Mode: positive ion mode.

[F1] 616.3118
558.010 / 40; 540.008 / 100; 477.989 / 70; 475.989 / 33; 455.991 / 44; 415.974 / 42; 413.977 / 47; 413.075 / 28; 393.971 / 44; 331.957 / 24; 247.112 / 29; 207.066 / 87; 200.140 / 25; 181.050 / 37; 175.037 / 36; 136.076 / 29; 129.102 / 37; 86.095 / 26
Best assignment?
Low-mass fragments fit 129.102 C6H13N2O+. No confident formula. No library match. tR 3.7 min.

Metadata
Species: Acinonyx jubatus
Acquired on: maXis
Preparation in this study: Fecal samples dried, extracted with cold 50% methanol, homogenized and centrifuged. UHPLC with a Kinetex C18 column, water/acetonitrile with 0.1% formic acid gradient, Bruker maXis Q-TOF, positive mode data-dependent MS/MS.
Treatment: beef-only diet
Extract: 50% methanol
Method: C18 UHPLC, maXis Q-TOF, positive mode
Material: feces
Project: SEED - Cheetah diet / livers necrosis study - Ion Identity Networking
Keywords: cheetah, liver, diet, food, fecal
